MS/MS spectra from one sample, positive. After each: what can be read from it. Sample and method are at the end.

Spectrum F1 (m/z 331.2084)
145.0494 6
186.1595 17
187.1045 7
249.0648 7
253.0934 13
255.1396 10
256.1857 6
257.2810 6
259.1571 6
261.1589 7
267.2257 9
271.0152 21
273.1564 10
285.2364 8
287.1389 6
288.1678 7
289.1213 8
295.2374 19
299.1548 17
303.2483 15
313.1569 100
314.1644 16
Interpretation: Best ion formula, uncertain: C15H32NaO6+. This ion alone may not settle the call. RT = 180 s

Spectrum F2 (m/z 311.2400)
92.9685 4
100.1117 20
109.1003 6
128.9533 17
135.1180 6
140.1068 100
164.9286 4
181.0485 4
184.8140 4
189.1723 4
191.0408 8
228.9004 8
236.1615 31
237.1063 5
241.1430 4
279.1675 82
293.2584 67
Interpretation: Low-mass fragments fit 100.1117 C6H14N+. RT = 180 s

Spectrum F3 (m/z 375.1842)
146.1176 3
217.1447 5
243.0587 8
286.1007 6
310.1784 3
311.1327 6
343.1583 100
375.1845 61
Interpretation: Precursor loses CH4O to 343.1583. Formula candidates: C19H27N4O2S+ (100% of fragment height). RT = 192 s

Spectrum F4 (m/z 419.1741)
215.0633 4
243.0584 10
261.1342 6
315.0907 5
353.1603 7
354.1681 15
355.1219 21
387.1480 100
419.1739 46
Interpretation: Precursor loses CH4O to 387.1480. Formula candidates: C20H27N4O4S+ (100% of fragment height). RT = 203 s

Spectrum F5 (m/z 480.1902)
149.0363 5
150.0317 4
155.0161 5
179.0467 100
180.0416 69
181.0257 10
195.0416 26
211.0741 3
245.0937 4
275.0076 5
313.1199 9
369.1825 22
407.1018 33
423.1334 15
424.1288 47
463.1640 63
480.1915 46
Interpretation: Precursor loses NH3 to 463.1640, C4H8 to 424.1288. RT = 220 s

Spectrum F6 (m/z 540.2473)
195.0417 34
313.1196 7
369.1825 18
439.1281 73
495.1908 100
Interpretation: Precursor loses C2H7N to 495.1908. Formula candidates: C25H44KNO7P+ (100% of fragment height). RT = 274 s

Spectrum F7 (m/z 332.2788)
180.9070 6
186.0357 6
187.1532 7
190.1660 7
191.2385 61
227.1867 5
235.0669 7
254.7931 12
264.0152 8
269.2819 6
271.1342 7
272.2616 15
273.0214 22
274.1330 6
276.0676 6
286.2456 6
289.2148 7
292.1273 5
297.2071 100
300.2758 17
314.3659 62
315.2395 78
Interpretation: Best ion formula, uncertain: C18H38NO4+. Much of the strong signal is not assigned to this ion. RT = 301 s

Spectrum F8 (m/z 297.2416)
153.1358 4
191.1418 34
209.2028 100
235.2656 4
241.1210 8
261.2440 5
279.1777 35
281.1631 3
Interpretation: The ion is C18H33O3+. A better scan would help confirm this. Much of the strong signal is not assigned to this ion. RT = 306 s

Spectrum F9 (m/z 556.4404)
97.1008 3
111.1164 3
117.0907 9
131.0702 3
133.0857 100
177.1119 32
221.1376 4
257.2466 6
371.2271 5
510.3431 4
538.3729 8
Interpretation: Tentatively Octaethylene glycol monododecyl ether, CCCCCCCCCCCCOCCOCCOCCOCCOCCOCCOCCOCCO or a related isomer (C28H58O9, [M+NH4]+). (p = 0.64). RT = 432 s.
Peak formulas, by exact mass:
117.0907 C6H13O2+
133.0857 C6H13O3+
177.1119 C8H17O4+
221.1376 C10H21O5+
257.2466 C16H33O2+
371.2271 C16H35O9+ (C12H27N lost)
Candidates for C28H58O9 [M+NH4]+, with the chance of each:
Octaethylene glycol monododecyl ether, CCCCCCCCCCCCOCCOCCOCCOCCOCCOCCOCCOCCO 64%
something else 36%

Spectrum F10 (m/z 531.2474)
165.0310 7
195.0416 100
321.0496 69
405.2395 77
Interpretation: Formula candidates: C22H45O10P2+ (100% of fragment height). RT = 440 s

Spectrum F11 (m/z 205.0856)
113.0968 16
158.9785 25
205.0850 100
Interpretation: Best ion formula, uncertain: C12H13O3+. A better scan would help confirm this. RT = 454 s

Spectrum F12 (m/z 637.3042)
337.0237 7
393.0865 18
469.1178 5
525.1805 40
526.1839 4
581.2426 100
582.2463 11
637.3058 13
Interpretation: Best ion formula, uncertain: C33H51O8P2+. (p = 0.58). RT = 468 s.
Peak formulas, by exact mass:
337.0237 C11H15O8P2+
393.0865 C15H23O8P2+
469.1178 C21H27O8P2+ (C12H24 lost)
525.1805 C25H35O8P2+ (C8H16 lost)
581.2426 C29H43O8P2+ (C4H8 lost)
637.3058 precursor
Candidates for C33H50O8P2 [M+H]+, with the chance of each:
CC(C)(C)c1ccc(OP2(=O)OCC3(CO2)COP(=O)(Oc2ccc(C(C)(C)C)cc2C(C)(C)C)OC3)c(C(C)(C)C)c1 47%
something else 53%

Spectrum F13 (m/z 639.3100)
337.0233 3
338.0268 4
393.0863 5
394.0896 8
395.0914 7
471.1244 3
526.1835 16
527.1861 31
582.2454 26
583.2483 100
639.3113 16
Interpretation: Precursor loses C4H8 to 583.2483. Formula candidates: C31H47N2O12+ (63% of fragment height). RT = 471 s

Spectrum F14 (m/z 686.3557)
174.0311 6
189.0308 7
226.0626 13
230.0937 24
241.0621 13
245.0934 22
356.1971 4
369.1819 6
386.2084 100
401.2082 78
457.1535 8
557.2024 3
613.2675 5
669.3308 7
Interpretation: Formula candidates: C34H58NO9P2+ (95% of fragment height). RT = 485 s

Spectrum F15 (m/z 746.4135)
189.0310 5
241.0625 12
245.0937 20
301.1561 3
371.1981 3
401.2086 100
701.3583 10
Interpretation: Formula candidates: C37H66NO10P2+ (100% of fragment height). RT = 513 s

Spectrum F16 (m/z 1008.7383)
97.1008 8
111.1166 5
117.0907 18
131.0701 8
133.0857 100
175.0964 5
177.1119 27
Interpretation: Tentatively CCCCCCCCCCCCCCCCOCCOCCOCCOCCOCCOCCOCCOCCOCCOCCOCCOCCOCCOCCOCCOCCOCCO or a related isomer (C50H102O18, [M+NH4]+). (p = 0.52). RT = 540 s.
Peak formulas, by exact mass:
97.1008 C7H13+
111.1166 C8H15+
117.0907 C6H13O2+
131.0701 C6H11O3+
133.0857 C6H13O3+
175.0964 C8H15O4+
177.1119 C8H17O4+
Candidates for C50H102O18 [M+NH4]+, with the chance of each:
CCCCCCCCCCCCCCCCOCCOCCOCCOCCOCCOCCOCCOCCOCCOCCOCCOCCOCCOCCOCCOCCOCCO 52%
something else 48%

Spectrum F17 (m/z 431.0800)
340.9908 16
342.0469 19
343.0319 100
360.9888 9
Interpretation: Formula candidates: C16H16N4NaO9+ (76% of fragment height). RT = 566 s

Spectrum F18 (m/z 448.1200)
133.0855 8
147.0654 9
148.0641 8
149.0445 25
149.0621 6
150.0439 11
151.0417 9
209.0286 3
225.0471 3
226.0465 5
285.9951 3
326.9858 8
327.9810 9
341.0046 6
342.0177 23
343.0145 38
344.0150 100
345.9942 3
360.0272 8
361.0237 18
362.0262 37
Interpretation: Low-mass fragments fit 149.0445 C5H9O5+, 147.0654 C6H11O4+, 133.0855 C6H13O3+. RT = 568 s

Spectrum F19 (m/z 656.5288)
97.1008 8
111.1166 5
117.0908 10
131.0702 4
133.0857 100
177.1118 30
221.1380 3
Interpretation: Tentatively CCCCCCCCCCCCCCCCOCCOCCOCCOCCOCCOCCOCCOCCOCCO or a related isomer (C34H70O10, [M+NH4]+). (p = 0.63). RT = 605 s.
Peak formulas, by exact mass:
97.1008 C7H13+
111.1166 C8H15+
117.0908 C6H13O2+
Candidates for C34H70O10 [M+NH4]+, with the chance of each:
CCCCCCCCCCCCCCCCOCCOCCOCCOCCOCCOCCOCCOCCOCCO 63%
something else 37%

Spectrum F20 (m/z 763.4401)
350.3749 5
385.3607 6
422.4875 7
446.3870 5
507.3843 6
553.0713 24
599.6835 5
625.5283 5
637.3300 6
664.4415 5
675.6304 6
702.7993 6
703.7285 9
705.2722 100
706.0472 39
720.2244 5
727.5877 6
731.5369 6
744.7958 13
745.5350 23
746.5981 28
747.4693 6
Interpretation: Best ion formula, uncertain: C44H60N4NaO6+. This ion alone may not settle the call. RT = 652 s

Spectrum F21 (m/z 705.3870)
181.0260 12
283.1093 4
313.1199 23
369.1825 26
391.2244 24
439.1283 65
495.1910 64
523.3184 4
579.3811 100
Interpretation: Best ion formula, uncertain: C42H54N2NaO6+. This ion alone may not settle the call. (p = 0.62). RT = 652 s.
Peak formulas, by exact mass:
181.0260 C10H6NaO2+
313.1199 C20H18NaO2+
369.1825 C24H26NaO2+
391.2244 C24H32NaO3+
439.1283 C26H19N2O5+
495.1910 C30H27N2O5+

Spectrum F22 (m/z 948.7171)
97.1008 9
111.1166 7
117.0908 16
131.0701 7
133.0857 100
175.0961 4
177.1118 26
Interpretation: Tentatively CCCCCCCCCCCCCCCCCCOCCOCCOCCOCCOCCOCCOCCOCCOCCOCCOCCOCCOCCOCCOCCO or a related isomer (C48H98O16, [M+NH4]+). (p = 0.62). RT = 667 s.
Peak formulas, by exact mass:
97.1008 C7H13+
111.1166 C8H15+
117.0908 C6H13O2+
131.0701 C6H11O3+
133.0857 C6H13O3+
177.1118 C8H17O4+
Candidates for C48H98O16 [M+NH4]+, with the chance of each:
CCCCCCCCCCCCCCCCCCOCCOCCOCCOCCOCCOCCOCCOCCOCCOCCOCCOCCOCCOCCOCCO 62%
something else 38%

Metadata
Species: Homo sapiens
MS platform: LTQ Velos ETD
Clinical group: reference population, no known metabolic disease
Method: LC-MS/MS lipidomics, positive mode
Material: cerebrospinal fluid
Dataset: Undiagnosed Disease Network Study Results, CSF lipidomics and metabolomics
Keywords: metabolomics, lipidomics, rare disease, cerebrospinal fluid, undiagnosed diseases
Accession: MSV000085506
